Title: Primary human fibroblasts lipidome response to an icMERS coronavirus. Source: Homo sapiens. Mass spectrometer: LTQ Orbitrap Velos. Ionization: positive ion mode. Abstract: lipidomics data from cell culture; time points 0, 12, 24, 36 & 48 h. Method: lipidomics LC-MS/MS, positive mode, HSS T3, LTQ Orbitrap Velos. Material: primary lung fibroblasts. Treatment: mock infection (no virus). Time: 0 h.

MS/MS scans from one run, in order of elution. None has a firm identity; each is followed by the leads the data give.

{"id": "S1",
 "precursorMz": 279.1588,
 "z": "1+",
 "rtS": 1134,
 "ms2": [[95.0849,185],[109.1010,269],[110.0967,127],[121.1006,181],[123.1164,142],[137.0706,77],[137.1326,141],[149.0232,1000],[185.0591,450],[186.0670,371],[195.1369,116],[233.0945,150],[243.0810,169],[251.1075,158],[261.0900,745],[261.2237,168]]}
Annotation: Best ion formula, uncertain: C16H23O4+.

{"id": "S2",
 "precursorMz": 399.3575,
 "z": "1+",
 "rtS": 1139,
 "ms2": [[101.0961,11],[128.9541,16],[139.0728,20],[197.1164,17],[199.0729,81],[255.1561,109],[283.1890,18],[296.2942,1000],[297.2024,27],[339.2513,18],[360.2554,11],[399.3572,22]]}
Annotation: [M+H]+ of C23H46N2O3; a weak lead is pendecamaine, CCCCCCCCCCCCCCCC(=O)NCCC[N+](C)(C)CC(=O)[O-] or something close to it. Class: Carboxylic acids and derivatives. (p = 0.52).
Ranked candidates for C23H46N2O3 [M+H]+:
pendecamaine, CCCCCCCCCCCCCCCC(=O)NCCC[N+](C)(C)CC(=O)[O-], p=0.48
something else, p=0.52
Annotated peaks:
399.3572 precursor
296.2942 C19H38NO+

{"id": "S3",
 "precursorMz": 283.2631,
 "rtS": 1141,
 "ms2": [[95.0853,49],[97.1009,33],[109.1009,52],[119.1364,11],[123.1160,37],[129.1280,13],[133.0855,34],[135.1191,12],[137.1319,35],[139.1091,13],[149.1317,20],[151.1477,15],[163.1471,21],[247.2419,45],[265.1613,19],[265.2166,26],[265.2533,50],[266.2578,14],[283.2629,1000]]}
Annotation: Ion C18H35O2+, likely [M+H]+ of C18H34O2; structure open. (p = 0.85).
Annotated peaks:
283.2629 precursor
265.2533 C18H33O+ loss of H2O
247.2419 C18H31+ loss of 2 H2O
151.1477 C11H19+
149.1317 C11H17+
137.1319 C10H17+
129.1280 C8H17O+
123.1160 C9H15+
109.1009 C8H13+
97.1009 C7H13+
95.0853 C7H11+

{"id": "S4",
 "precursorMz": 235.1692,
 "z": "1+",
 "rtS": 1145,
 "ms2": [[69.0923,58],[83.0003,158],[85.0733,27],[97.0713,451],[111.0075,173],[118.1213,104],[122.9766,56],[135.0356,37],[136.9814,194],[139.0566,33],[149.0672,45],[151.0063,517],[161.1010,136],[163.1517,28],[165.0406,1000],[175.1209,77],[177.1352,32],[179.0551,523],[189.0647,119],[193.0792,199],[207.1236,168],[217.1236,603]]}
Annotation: The ion is C15H23O2+. This scan alone may not settle the call. Much of the strong signal is not assigned to this ion.

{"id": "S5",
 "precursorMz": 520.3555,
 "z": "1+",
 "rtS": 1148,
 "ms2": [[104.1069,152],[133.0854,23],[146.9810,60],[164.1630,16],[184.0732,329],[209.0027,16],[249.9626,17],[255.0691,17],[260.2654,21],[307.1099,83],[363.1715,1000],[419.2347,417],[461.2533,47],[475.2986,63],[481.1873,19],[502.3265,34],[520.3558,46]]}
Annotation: Best ion formula, uncertain: C30H51NO4P+. (p = 0.75).
Annotated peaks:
520.3558 precursor
475.2986 C28H44O4P+ loss of C2H7N
419.2347 C24H36O4P+
363.1715 C20H28O4P+
307.1099 C16H20O4P+
184.0732 C5H15NO4P+

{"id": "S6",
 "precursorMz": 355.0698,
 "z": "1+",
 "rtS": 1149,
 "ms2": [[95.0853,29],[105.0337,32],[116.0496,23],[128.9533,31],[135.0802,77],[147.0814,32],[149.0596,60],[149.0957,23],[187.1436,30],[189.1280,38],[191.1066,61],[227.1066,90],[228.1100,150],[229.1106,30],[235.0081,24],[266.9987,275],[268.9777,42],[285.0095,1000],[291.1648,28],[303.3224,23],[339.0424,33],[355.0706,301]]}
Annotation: Likely siloxane background ion. (p = 0.95)

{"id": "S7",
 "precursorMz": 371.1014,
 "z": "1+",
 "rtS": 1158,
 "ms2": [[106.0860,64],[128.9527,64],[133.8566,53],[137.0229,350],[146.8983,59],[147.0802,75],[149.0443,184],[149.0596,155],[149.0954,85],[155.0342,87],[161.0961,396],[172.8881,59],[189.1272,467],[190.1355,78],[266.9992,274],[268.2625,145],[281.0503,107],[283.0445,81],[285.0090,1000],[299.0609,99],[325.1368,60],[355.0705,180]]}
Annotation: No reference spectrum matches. No formula scored well. Small ions: 155.0342 C7H7O4+, 106.0860 C4H12NO2+.

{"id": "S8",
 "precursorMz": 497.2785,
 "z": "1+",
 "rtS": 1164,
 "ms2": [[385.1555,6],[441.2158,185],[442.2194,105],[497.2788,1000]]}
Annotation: [M+H]+ of C24H40N4O5S; best candidate, uncertain: Cc1c(C)c(S(=O)(=O)NC(N)=NCCCC(N)C(=O)OC(C)(C)C)c(C)c2c1OC(C)(C)CC2. This scan alone may not settle the call. (p = 0.50).
Ranked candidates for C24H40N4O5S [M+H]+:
Cc1c(C)c(S(=O)(=O)NC(N)=NCCCC(N)C(=O)OC(C)(C)C)c(C)c2c1OC(C)(C)CC2, p=0.50
Cc1c(C)c(S(=O)(=O)NC(N)=NCCCCNC(=O)OC(C)(C)C)c(C)c2c1OC(C)(C)CC2, p=0.04
something else, p=0.46
Annotated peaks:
497.2788 precursor
441.2158 C20H33N4O5S+ loss of C4H8

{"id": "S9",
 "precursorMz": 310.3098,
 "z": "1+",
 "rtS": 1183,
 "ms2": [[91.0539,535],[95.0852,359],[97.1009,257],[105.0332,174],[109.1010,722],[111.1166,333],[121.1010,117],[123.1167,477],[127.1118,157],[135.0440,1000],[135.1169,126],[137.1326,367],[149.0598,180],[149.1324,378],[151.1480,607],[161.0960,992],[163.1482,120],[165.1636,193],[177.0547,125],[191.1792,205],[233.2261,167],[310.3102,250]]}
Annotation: Best ion formula, uncertain: C20H40NO+. (p = 0.76).
Annotated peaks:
310.3102 precursor
233.2261 C17H29+ loss of C3H11NO
165.1636 C12H21+
163.1482 C12H19+
151.1480 C11H19+
149.1324 C11H17+
137.1326 C10H17+
135.1169 C10H15+
127.1118 C8H15O+
123.1167 C9H15+
121.1010 C9H13+
111.1166 C8H15+
109.1010 C8H13+
97.1009 C7H13+
95.0852 C7H11+
91.0539 C7H7+

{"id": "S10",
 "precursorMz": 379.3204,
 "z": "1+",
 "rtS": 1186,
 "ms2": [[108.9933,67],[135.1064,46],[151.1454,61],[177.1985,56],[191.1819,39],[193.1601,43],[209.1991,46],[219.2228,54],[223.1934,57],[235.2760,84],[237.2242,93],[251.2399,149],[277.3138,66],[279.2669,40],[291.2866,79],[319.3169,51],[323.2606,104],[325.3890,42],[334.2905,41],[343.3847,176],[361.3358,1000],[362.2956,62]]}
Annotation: The ion is C24H43O3+. This scan alone may not settle the call. Much of the strong signal is not assigned to this ion.

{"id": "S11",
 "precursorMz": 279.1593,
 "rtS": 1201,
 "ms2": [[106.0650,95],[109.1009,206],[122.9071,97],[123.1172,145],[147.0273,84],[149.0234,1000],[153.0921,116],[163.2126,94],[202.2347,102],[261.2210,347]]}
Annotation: Ion C16H23O4+, likely [M+H]+ of C16H22O4; structure open. Class: Benzene and substituted derivatives. This scan alone may not settle the call. (p = 0.92).
Ranked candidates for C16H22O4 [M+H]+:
Dibutyl phthalate, CCCCOC(=O)c1ccccc1C(=O)OCCCC, p=0.31
Octyl hydrogen phthalate, CCCCCCCCOC(=O)c1ccccc1C(=O)O, p=0.03
Diisobutyl phthalate, CC(C)COC(=O)c1ccccc1C(=O)OCC(C)C, p=0.03
something else, p=0.63
Annotated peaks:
149.0234 C8H5O3+
123.1172 C9H15+
109.1009 C8H13+

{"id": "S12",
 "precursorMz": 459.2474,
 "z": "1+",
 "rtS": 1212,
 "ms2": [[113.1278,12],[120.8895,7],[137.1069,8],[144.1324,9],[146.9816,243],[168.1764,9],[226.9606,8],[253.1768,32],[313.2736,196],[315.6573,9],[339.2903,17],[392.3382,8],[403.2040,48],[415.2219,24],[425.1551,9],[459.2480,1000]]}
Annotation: Ion C21H41NaO7P+, likely [M+Na]+ of C21H41O7P; structure open. Class: Glycerophospholipids. (p = 0.75).
Ranked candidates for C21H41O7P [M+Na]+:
C=COP(=O)(O)OCC(O)COC(=O)CCCCCCCCCCCCCCC, p=0.25
CCCCCCCCCCCCCCCC(=O)OCC(O)COP1(=O)OCCO1 (in silico), p=0.10
something else, p=0.65
Annotated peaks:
459.2480 precursor
415.2219 C19H37NaO6P+ loss of C2H4O
313.2736 C19H37O3+
253.1768 C13H26NaO3+
146.9816 C2H5NaO4P+

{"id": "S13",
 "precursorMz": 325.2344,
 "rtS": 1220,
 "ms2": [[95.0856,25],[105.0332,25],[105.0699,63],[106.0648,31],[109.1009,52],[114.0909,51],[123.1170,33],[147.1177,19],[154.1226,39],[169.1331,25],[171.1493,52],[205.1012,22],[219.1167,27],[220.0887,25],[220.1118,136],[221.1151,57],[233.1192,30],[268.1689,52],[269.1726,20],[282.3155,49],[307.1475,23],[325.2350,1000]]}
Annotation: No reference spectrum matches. No formula scored well. Small ions: 123.1170 C9H15+, 109.1009 C8H13+, 106.0648 C7H8N+, 105.0699 C8H9+, 95.0856 C7H11+.

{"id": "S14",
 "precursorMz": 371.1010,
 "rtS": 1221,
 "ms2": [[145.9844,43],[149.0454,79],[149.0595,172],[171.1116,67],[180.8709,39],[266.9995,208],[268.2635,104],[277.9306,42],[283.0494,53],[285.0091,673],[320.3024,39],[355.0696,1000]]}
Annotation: Likely siloxane background ion. (p = 0.95)

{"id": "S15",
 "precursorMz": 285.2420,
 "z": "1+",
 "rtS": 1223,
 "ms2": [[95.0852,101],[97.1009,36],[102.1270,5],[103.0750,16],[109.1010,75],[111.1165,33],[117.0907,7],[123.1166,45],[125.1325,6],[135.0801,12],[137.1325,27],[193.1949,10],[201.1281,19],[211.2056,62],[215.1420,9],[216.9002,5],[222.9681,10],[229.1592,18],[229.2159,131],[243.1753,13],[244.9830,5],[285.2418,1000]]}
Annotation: A weak lead: MG 14:0, C17H34O4, [M+H-H2O]+. (p = 0.59).
Annotated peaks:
285.2418 precursor
229.2159 C14H29O2+ loss of C3H4O
211.2056 C14H27O+ loss of C3H6O2
193.1949 C14H25+ loss of C3H8O3
137.1325 C10H17+
135.0801 C9H11O+
125.1325 C9H17+
123.1166 C9H15+
117.0907 C6H13O2+
111.1165 C8H15+
109.1010 C8H13+
103.0750 C5H11O2+
97.1009 C7H13+
95.0852 C7H11+

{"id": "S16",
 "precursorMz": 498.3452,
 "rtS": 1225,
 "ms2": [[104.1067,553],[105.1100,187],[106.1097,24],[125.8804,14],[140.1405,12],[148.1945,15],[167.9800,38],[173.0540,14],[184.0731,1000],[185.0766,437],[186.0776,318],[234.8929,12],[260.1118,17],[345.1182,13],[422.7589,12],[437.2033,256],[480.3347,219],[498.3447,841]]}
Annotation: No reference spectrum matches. No formula scored well. Losses from the precursor: H2O to 480.3347. Small ions: 104.1067 C5H14NO+. Commonly read as 104.1067 (choline), though other structures fit.

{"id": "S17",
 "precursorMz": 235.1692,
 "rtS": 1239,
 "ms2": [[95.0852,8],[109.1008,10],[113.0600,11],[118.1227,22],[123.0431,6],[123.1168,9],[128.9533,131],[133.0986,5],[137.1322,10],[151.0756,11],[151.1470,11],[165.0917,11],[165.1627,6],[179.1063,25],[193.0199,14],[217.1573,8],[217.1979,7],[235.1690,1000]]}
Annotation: Best ion formula, uncertain: C15H23O2+.

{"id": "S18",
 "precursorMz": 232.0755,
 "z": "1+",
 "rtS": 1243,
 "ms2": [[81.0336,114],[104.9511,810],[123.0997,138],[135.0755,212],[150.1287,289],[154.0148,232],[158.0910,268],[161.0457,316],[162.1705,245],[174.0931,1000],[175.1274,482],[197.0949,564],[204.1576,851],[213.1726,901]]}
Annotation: The ion is C16H10NO+. This scan alone may not settle the call.

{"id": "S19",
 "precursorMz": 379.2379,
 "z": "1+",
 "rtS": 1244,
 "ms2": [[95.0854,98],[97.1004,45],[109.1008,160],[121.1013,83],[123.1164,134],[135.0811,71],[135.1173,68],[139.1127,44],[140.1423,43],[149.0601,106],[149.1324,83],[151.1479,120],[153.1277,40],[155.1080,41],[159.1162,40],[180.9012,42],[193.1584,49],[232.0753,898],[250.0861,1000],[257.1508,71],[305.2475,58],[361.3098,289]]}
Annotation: [M+NH4]+ of C24H27NO2; best candidate, uncertain: Octocrylene, CCCCC(CC)COC(=O)C(C#N)=C(c1ccccc1)c1ccccc1. Class: Benzene and substituted derivatives. (p = 0.70).
Ranked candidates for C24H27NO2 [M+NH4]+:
Octocrylene, CCCCC(CC)COC(=O)C(C#N)=C(c1ccccc1)c1ccccc1, p=0.70
octan-2-yl 2-cyano-3,3-diphenylprop-2-enoate, CCCCCCC(C)OC(=O)C(C#N)=C(c1ccccc1)c1ccccc1, p=0.14
octyl 2-cyano-3,3-diphenylprop-2-enoate, CCCCCCCCOC(=O)C(C#N)=C(c1ccccc1)c1ccccc1, p=0.03
something else, p=0.13
Annotated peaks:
250.0861 C16H12NO2+
193.1584 C13H21O+
159.1162 C12H15+
153.1277 C10H17O+
151.1479 C11H19+
149.1324 C11H17+
149.0601 C9H9O2+
140.1423 C9H18N+
135.1173 C10H15+
135.0811 C9H11O+
123.1164 C9H15+
121.1013 C9H13+
109.1008 C8H13+
97.1004 C7H13+
95.0854 C7H11+

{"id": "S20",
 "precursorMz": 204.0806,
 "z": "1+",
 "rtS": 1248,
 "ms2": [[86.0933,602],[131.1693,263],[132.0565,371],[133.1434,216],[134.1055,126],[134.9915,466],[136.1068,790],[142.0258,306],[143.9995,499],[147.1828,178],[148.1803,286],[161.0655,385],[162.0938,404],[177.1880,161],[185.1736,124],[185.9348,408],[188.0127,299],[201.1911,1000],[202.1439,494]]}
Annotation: Best ion formula, uncertain: C15H10N+. This scan alone may not settle the call.

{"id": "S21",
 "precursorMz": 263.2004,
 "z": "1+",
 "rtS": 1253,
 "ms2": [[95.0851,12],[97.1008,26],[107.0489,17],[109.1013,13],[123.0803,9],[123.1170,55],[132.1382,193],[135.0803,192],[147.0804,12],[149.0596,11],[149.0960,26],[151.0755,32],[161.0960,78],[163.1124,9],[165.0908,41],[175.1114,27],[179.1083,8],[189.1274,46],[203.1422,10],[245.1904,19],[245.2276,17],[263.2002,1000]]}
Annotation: Ion C17H27O2+, likely [M+H]+ of C17H26O2; structure open. (p = 0.76).
Annotated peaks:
263.2002 precursor
245.1904 C17H25O+ loss of H2O
203.1422 C14H19O+ loss of C3H8O
189.1274 C13H17O+ loss of C4H10O
175.1114 C12H15O+ loss of C5H12O
165.0908 C10H13O2+ loss of C7H14
163.1124 C11H15O+
161.0960 C11H13O+
151.0755 C9H11O2+
149.0960 C10H13O+
149.0596 C9H9O2+
147.0804 C10H11O+
135.0803 C9H11O+
123.1170 C9H15+
123.0803 C8H11O+
109.1013 C8H13+
107.0489 C7H7O+
97.1008 C7H13+
95.0851 C7H11+

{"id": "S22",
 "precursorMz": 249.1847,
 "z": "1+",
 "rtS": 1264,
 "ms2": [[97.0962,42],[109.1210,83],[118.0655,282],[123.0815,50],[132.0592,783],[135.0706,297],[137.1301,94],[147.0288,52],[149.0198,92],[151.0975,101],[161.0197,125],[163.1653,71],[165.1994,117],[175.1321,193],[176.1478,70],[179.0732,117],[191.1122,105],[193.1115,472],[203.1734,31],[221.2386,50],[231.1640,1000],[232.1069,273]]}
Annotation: Best ion formula, uncertain: C16H25O2+. This scan alone may not settle the call. Much of the strong signal is not assigned to this ion.
